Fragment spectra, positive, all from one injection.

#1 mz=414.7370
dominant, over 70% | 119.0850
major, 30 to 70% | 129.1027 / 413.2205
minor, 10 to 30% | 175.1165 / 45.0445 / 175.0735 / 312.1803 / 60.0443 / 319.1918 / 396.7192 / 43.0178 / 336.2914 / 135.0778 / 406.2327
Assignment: Small ions: 60.0443 C2H6NO+, 43.0178 C2H3O+.

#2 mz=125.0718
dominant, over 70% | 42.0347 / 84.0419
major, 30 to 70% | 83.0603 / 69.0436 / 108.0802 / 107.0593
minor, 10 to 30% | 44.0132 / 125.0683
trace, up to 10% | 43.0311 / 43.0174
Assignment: Small ions: 42.0347 C2H4N+.

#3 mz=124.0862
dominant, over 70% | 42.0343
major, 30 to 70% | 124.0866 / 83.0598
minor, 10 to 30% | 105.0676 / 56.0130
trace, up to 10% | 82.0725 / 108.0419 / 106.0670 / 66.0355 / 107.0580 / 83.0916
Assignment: Ion formula probably C6H10N3+. The call may need more than this one scan.
Annotated peaks: 42.0343 C2H4N+ (loss of C4H6N2) | 83.0598 C4H7N2+ (loss of C2H3N) | 124.0866 precursor

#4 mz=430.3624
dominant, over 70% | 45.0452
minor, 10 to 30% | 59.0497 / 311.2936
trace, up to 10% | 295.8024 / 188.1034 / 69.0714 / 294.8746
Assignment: Tentative formulas, best first: C23H48N3O4+ 0.63. If right, neutral C23H47N3O4, [M+H]+. If C23H48N3O4+: fragment formulas: 311.2936 C20H39O2+, 59.0497 C3H7O+.

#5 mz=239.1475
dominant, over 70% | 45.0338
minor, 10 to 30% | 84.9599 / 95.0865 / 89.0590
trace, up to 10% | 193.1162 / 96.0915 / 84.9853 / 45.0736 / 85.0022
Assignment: Likely pentaethylene glycol, OCCOCCOCCOCCOCCO (C10H22O6, [M+H]+).
Candidates for C10H22O6 [M+H]+, with the chance of each: pentaethylene glycol, OCCOCCOCCOCCOCCO (0.73) | other (0.27)
Annotated peaks: 45.0338 C2H5O+ (loss of C8H18O5) | 89.0590 C4H9O2+ (*CCOCCO) | 95.0865 C7H11+ (loss of C3H12O6)

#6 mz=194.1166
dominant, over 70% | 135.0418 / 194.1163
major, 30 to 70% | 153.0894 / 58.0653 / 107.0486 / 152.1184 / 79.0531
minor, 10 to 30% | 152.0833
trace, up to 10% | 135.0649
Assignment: The ion is C11H16NO2+.
Candidates for C11H15NO2 [M]+, with the chance of each: 2-phenyl-2-(trimethylazaniumyl)acetate, C[N+](C)(C)C(C(=O)[O-])c1ccccc1 (0.30) | other (0.70)
Annotated peaks: 58.0653 C3H8N+ (loss of C8H8O2) | 79.0531 C6H7+ (loss of C5H9NO2) | 107.0486 C7H7O+ (loss of C4H9NO) | 153.0894 C9H13O2+ (loss of C2H3N) | 194.1163 precursor

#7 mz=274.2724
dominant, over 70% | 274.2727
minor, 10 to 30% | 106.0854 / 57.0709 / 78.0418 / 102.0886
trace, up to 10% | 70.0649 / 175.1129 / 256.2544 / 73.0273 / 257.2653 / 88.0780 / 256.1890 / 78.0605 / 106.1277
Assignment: Ion C16H36NO2+, likely [M+H]+ of C16H35NO2; structure open.

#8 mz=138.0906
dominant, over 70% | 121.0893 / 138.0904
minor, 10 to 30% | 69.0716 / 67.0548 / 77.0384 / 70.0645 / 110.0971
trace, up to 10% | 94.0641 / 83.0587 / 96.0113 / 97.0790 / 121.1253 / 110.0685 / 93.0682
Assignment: Ion C8H12NO+, likely [M+H]+ of C8H11NO; structure open.
Annotated peaks: 67.0548 C5H7+ (loss of C3H5NO) | 70.0645 C4H8N+ (loss of C4H4O) | 77.0384 C6H5+ (loss of C2H7NO) | 94.0641 C6H8N+ (loss of C2H4O) | 110.0971 C7H12N+ (loss of CO) | 138.0904 precursor

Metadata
Organism or sample type: Homo sapiens
MS platform: 6545 Q-TOF LC/MS
Project: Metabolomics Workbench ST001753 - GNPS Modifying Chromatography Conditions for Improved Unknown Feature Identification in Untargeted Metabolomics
